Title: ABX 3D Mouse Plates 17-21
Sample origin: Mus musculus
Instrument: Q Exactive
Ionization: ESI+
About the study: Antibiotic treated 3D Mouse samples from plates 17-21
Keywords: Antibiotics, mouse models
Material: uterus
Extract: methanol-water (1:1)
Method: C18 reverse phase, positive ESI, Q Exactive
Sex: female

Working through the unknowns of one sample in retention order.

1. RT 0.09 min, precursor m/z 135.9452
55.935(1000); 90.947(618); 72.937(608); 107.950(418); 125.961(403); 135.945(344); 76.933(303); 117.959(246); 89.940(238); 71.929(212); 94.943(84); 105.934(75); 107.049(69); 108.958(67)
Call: Likely inorganic or metal-containing ion.

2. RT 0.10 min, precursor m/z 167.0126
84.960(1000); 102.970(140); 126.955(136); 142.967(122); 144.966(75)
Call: Likely inorganic or metal-containing ion.

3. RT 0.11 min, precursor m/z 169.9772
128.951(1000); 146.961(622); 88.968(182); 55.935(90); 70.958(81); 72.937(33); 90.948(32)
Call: Likely inorganic or metal-containing ion.

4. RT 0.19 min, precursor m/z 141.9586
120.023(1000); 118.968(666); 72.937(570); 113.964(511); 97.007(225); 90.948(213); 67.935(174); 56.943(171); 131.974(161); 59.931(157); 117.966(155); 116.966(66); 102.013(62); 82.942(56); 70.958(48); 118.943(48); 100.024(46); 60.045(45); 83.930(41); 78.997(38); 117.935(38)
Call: Likely inorganic or metal-containing ion.

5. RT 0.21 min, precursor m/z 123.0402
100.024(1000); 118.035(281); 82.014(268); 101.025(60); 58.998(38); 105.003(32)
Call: Reads as magnesium adduct ion (MgC4H7N2O+).

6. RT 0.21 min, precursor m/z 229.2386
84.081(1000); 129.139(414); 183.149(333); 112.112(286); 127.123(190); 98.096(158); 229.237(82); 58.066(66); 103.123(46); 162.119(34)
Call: Likely formula C12H28N4 ([M+H]+, ion C12H29N4+).
Fragment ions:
58.066 = C3H8N+
84.081 = C5H10N+
98.096 = C6H12N+
103.123 = C5H15N2+
112.112 = C7H14N+
127.123 = C7H15N2+
129.139 = C7H17N2+
229.237 = precursor
Chance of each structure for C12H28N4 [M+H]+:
CC=NCCCNCCCCNCCCN 48%
something else 52%

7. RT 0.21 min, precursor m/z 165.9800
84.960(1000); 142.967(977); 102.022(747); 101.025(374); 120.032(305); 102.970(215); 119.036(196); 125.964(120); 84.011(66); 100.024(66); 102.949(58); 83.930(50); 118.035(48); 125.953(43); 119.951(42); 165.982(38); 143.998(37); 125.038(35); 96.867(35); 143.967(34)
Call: Likely inorganic or metal-containing ion.

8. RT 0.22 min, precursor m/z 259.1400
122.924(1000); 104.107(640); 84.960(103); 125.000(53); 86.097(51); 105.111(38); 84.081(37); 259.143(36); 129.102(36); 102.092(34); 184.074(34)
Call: Best ion formula, uncertain: C10H19N4O4+. This ion alone may not settle the call. Much of the strong signal is not assigned to this ion.

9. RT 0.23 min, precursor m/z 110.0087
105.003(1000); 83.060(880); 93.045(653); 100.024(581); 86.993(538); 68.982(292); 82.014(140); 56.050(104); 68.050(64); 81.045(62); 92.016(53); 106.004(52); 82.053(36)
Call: Reads as magnesium adduct ion (MgC3H4NO2+).

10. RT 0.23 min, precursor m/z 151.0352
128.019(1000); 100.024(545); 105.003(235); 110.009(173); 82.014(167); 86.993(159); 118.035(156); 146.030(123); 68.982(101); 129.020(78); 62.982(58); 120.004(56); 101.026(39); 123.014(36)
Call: Reads as magnesium adduct ion (MgC5H7N2O2+).

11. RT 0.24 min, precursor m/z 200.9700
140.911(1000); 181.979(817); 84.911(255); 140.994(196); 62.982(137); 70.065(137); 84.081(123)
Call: Likely inorganic or metal-containing ion.

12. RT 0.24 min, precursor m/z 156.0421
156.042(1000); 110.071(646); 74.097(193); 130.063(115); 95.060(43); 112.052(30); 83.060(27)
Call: Likely inorganic or metal-containing ion. This scan alone may not settle the call.

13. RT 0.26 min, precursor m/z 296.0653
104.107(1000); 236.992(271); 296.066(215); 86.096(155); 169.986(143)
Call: Likely Glycero-3-phosphocholine, C[N+](C)(C)CCOP(=O)([O-])OCC(O)CO (C8H20NO6P, [M+K]+).
Fragment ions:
86.096 = C5H12N+
104.107 = C5H14NO+ choline
236.992 = C5H11KO6P+ (C3H9N lost)
296.066 = precursor
Chance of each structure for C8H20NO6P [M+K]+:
Glycero-3-phosphocholine, C[N+](C)(C)CCOP(=O)([O-])OCC(O)CO 79%
something else 21%

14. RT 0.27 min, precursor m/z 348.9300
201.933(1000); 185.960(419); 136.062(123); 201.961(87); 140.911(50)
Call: Likely inorganic or metal-containing ion.

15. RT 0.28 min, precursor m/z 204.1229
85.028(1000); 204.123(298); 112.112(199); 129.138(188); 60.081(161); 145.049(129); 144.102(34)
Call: Tentatively Acetylcarnitine, CC(=O)OC(CC(=O)O)C[N+](C)(C)C or a related isomer (C9H18NO4, [M]+).
Fragment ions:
60.081 = C3H10N+
85.028 = C4H5O2+
112.112 = C7H14N+ (C2H4O4 lost)
145.049 = C6H9O4+ (C3H9N lost)
204.123 = precursor
Chance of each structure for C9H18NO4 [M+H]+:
Acetylcarnitine, CC(=O)OC(CC(=O)O)C[N+](C)(C)C 30%
something else 70%
